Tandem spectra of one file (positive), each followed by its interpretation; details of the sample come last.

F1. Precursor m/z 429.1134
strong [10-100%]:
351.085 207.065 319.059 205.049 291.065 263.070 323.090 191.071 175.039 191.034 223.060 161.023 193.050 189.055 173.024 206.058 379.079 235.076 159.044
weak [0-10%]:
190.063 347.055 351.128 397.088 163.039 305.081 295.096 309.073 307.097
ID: Reads as metal adduct ion. RT = 4.5 min

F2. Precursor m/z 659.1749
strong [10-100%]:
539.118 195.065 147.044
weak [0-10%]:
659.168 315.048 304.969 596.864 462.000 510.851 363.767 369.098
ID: Ion C33H32NaO13+, likely [M+Na]+ of C33H32O13; structure open. This ion alone may not settle the call. RT = 5.1 min.
Peaks:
m/z 659.168 precursor
m/z 315.048 C14H12NaO7+
m/z 195.065 C10H11O4+
m/z 147.044 C9H7O2+

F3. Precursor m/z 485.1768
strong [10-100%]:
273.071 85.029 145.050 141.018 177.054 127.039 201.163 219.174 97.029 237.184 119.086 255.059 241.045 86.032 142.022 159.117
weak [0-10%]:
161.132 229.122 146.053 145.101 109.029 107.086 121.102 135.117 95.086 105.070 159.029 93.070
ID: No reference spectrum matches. No formula scored well. By mass alone: 161.132 C12H17+, 159.117 C12H15+, 159.029 C6H7O5+, 145.101 C11H13+, 145.050 C6H9O4+, 135.117 C10H15+, 127.039 C6H7O3+, 121.102 C9H13+, 119.086 C9H11+, 109.029 C6H5O2+, 107.086 C8H11+, 105.070 C8H9+, 97.029 C5H5O2+, 95.086 C7H11+, 93.070 C7H9+, 85.029 C4H5O2+. RT = 3.5 min

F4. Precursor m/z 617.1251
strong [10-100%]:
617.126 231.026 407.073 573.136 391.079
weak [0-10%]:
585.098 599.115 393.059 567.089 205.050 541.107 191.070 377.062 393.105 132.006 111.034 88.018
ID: Best ion formula, uncertain: C30H26NaO13+. RT = 4.8 min.
Peaks:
m/z 617.126 precursor
m/z 599.115 C30H24NaO12+
m/z 573.136 C29H26NaO11+
m/z 407.073 C20H16NaO8+
m/z 393.059 C19H14NaO8+
m/z 391.079 C20H16NaO7+
m/z 231.026 C10H8NaO5+
m/z 205.050 C11H9O4+
m/z 191.070 C11H11O3+

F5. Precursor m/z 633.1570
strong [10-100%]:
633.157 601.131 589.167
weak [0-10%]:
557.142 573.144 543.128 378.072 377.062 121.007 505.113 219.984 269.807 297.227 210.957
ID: Best ion formula, uncertain: C31H30NaO13+. RT = 4.6 min.
Peaks:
m/z 633.157 precursor
m/z 601.131 C30H26NaO12+
m/z 589.167 C30H30NaO11+
m/z 557.142 C29H26NaO10+

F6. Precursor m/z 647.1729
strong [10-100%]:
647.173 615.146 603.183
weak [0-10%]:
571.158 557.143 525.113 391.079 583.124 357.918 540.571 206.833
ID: Best ion formula, uncertain: C32H32NaO13+. RT = 5.2 min.
Peaks:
m/z 647.173 precursor
m/z 615.146 C31H28NaO12+
m/z 603.183 C31H32NaO11+
m/z 571.158 C30H28NaO10+

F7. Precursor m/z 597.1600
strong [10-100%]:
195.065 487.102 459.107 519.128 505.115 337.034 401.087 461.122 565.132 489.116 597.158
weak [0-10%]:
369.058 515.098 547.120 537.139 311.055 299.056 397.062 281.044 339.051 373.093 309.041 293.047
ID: Best ion formula, uncertain: C30H29O13+. This ion alone may not settle the call. RT = 5.4 min.
Peaks:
m/z 597.158 precursor
m/z 537.139 C28H25O11+
m/z 519.128 C28H23O10+
m/z 515.098 C28H19O10+
m/z 487.102 C27H19O9+
m/z 459.107 C26H19O8+
m/z 401.087 C20H17O9+
m/z 373.093 C19H17O8+
m/z 339.051 C18H11O7+
m/z 311.055 C17H11O6+
m/z 309.041 C17H9O6+
m/z 299.056 C16H11O6+
m/z 281.044 C16H9O5+
m/z 195.065 C10H11O4+

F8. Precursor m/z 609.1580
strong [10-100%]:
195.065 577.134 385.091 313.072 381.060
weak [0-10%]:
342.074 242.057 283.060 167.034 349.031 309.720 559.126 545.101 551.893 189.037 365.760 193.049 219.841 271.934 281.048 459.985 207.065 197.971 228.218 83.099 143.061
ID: Ion C31H29O13+, likely [M+H]+ of C31H28O13; structure open. This ion alone may not settle the call. RT = 5.4 min.
Peaks:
m/z 577.134 C30H25O12+
m/z 559.126 C30H23O11+
m/z 381.060 C20H13O8+
m/z 313.072 C17H13O6+
m/z 283.060 C16H11O5+
m/z 207.065 C11H11O4+
m/z 195.065 C10H11O4+
m/z 193.049 C10H9O4+
m/z 167.034 C8H7O4+

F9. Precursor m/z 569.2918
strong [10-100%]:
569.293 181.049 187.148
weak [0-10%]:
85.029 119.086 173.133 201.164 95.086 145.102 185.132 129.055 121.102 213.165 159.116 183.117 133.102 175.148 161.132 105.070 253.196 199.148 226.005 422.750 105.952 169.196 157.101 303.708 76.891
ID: Ion C27H46NaO11+, likely [M+Na]+ of C27H46O11; structure open. This scan alone may not settle the call. RT = 3.7 min.
Peaks:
m/z 569.293 precursor
m/z 253.196 C19H25+
m/z 213.165 C16H21+
m/z 201.164 C15H21+
m/z 199.148 C15H19+
m/z 187.148 C14H19+
m/z 185.132 C14H17+
m/z 183.117 C14H15+
m/z 181.049 C9H9O4+
m/z 175.148 C13H19+
m/z 173.133 C13H17+
m/z 169.196 C12H25+
m/z 161.132 C12H17+
m/z 159.116 C12H15+
m/z 157.101 C12H13+
m/z 145.102 C11H13+
m/z 133.102 C10H13+
m/z 129.055 C6H9O3+
m/z 121.102 C9H13+
m/z 119.086 C9H11+
m/z 105.070 C8H9+
m/z 95.086 C7H11+
m/z 85.029 C4H5O2+

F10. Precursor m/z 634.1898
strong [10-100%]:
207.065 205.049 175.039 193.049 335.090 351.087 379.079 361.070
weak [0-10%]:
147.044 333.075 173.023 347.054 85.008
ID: Best ion formula, uncertain: C33H32NO12+. RT = 5.0 min.
Peaks:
m/z 361.070 C21H13O6+
m/z 351.087 C20H15O6+
m/z 333.075 C20H13O5+
m/z 207.065 C11H11O4+
m/z 205.049 C11H9O4+
m/z 193.049 C10H9O4+
m/z 175.039 C10H7O3+
m/z 147.044 C9H7O2+

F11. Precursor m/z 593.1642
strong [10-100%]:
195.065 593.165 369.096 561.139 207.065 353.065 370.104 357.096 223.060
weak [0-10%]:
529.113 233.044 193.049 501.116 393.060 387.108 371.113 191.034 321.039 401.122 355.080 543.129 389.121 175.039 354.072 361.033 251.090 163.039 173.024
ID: Best ion formula, uncertain: C31H29O12+. RT = 5.2 min.
Peaks:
m/z 593.165 precursor
m/z 561.139 C30H25O11+
m/z 543.129 C30H23O10+
m/z 529.113 C29H21O10+
m/z 393.060 C21H13O8+
m/z 387.108 C20H19O8+
m/z 371.113 C20H19O7+
m/z 370.104 C20H18O7+•
m/z 369.096 C20H17O7+
m/z 357.096 C19H17O7+
m/z 353.065 C19H13O7+
m/z 233.044 C12H9O5+
m/z 223.060 C11H11O5+
m/z 207.065 C11H11O4+
m/z 195.065 C10H11O4+
m/z 193.049 C10H9O4+
m/z 191.034 C10H7O4+
m/z 175.039 C10H7O3+

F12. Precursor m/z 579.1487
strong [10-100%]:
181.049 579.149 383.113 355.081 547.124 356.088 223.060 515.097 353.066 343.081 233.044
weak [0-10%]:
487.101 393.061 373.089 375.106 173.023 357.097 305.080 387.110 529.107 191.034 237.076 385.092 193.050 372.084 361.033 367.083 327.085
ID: Ion C30H27O12+, likely [M+H]+ of C30H26O12; structure open. RT = 4.6 min.
Peaks:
m/z 579.149 precursor
m/z 547.124 C29H23O11+
m/z 515.097 C28H19O10+
m/z 487.101 C27H19O9+
m/z 393.061 C21H13O8+
m/z 385.092 C20H17O8+
m/z 383.113 C21H19O7+
m/z 357.097 C19H17O7+
m/z 356.088 C19H16O7+•
m/z 355.081 C19H15O7+
m/z 353.066 C19H13O7+
m/z 343.081 C18H15O7+
m/z 305.080 C19H13O4+
m/z 237.076 C12H13O5+
m/z 233.044 C12H9O5+
m/z 223.060 C11H11O5+
m/z 193.050 C10H9O4+
m/z 191.034 C10H7O4+
m/z 181.049 C9H9O4+

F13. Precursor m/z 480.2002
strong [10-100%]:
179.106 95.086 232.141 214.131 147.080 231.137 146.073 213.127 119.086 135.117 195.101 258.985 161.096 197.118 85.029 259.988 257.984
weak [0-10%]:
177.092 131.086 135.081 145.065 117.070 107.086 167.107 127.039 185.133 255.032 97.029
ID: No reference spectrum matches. No formula scored well. By mass alone: 167.107 C10H15O2+, 135.117 C10H15+, 135.081 C9H11O+, 131.086 C10H11+, 127.039 C6H7O3+, 119.086 C9H11+, 117.070 C9H9+, 107.086 C8H11+, 97.029 C5H5O2+, 95.086 C7H11+. RT = 3.5 min

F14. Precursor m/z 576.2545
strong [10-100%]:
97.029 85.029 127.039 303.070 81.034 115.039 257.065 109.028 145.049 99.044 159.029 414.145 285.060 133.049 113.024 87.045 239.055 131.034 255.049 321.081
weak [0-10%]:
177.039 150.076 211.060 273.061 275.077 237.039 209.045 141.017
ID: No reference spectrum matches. Tentative formulas, best first: C28H38N3O10+ (92% of fragment height). By mass alone: 159.029 C6H7O5+, 150.076 C5H12NO4+, 133.049 C5H9O4+, 131.034 C5H7O4+, 127.039 C6H7O3+, 115.039 C5H7O3+, 113.024 C5H5O3+, 109.028 C6H5O2+, 99.044 C5H7O2+, 97.029 C5H5O2+, 85.029 C4H5O2+, 81.034 C5H5O+. RT = 2.9 min

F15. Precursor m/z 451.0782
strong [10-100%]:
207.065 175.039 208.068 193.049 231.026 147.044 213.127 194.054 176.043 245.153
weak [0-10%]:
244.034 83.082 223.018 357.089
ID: Best ion formula, uncertain: C22H20KO8+. This ion alone may not settle the call. RT = 4.9 min.
Peaks:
m/z 231.026 C7H12KO6+
m/z 213.127 C15H17O+
m/z 207.065 C11H11O4+
m/z 193.049 C10H9O4+
m/z 175.039 C10H7O3+
m/z 147.044 C9H7O2+

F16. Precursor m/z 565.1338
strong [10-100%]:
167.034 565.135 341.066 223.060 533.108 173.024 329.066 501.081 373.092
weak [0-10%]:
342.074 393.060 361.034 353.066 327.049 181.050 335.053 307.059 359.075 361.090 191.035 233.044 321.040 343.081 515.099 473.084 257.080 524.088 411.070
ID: Best ion formula, uncertain: C29H25O12+. RT = 5.4 min.
Peaks:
m/z 565.135 precursor
m/z 533.108 C28H21O11+
m/z 515.099 C28H19O10+
m/z 501.081 C27H17O10+
m/z 393.060 C21H13O8+
m/z 373.092 C19H17O8+
m/z 359.075 C18H15O8+
m/z 353.066 C19H13O7+
m/z 343.081 C18H15O7+
m/z 341.066 C18H13O7+
m/z 329.066 C17H13O7+
m/z 327.049 C17H11O7+
m/z 233.044 C12H9O5+
m/z 223.060 C11H11O5+
m/z 191.035 C10H7O4+
m/z 181.050 C9H9O4+
m/z 167.034 C8H7O4+

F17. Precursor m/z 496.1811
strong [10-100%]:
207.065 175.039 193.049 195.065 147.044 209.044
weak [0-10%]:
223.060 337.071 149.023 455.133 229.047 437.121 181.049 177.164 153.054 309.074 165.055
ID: Best ion formula, uncertain: C23H30NO11+. RT = 4.3 min.
Peaks:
m/z 223.060 C11H11O5+
m/z 209.044 C10H9O5+
m/z 207.065 C11H11O4+
m/z 195.065 C10H11O4+
m/z 193.049 C10H9O4+
m/z 175.039 C10H7O3+
m/z 149.023 C8H5O3+
m/z 147.044 C9H7O2+

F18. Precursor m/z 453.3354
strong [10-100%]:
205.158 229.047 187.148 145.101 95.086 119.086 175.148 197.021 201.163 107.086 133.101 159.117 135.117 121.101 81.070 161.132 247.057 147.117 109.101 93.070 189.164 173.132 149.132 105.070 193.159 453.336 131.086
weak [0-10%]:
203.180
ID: [M+H-H2O]+ of C30H46O4; a weak lead is C=C(C)C1CCC2(C(=O)O)CCC3(C)C(CCC4C5(C)CCC(=O)C(C)(C)C5C(O)CC43C)C12 or something close to it. RT = 4.0 min.
Peaks:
m/z 453.336 precursor
m/z 205.158 C14H21O+
m/z 203.180 C15H23+
m/z 201.163 C15H21+
m/z 193.159 C13H21O+
m/z 189.164 C14H21+
m/z 187.148 C14H19+
m/z 175.148 C13H19+
m/z 173.132 C13H17+
m/z 161.132 C12H17+
m/z 159.117 C12H15+
m/z 149.132 C11H17+
m/z 147.117 C11H15+
m/z 145.101 C11H13+
m/z 135.117 C10H15+
m/z 133.101 C10H13+
m/z 131.086 C10H11+
m/z 121.101 C9H13+
m/z 119.086 C9H11+
m/z 109.101 C8H13+
m/z 107.086 C8H11+
m/z 105.070 C8H9+
m/z 95.086 C7H11+
m/z 93.070 C7H9+
m/z 81.070 C6H9+
Candidates, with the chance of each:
C=C(C)C1CCC2(C(=O)O)CCC3(C)C(CCC4C5(C)CCC(=O)C(C)(C)C5C(O)CC43C)C12 as [M+H-H2O]+ 0.16
CC(C)C1C2CC3(CCC4(C)C(=CCC5C6(C)CCC(=O)C(C)(C)C6CCC54C)C13)C(=O)O2 as [M+H]+ 0.04
none of these 0.80

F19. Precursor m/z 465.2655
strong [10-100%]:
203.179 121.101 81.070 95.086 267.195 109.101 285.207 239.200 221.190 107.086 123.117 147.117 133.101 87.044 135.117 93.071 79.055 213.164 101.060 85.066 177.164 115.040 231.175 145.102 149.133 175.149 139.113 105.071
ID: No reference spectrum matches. No formula scored well. By mass alone: 149.133 C11H17+, 147.117 C11H15+, 145.102 C11H13+, 135.117 C10H15+, 133.101 C10H13+, 123.117 C9H15+, 121.101 C9H13+, 115.040 C5H7O3+, 109.101 C8H13+, 107.086 C8H11+, 95.086 C7H11+, 87.044 C4H7O2+, 81.070 C6H9+. RT = 3.6 min

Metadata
Organism or sample type: Stachytarpheta cayennensis
Instrument: Q Exactive
Run details: material: plant; extract: methanol-water (4:1); method: C18 reverse phase, positive mode, Q Exactive; latitude and longitude as deposited: 21.62 N, 158.01 W
Study: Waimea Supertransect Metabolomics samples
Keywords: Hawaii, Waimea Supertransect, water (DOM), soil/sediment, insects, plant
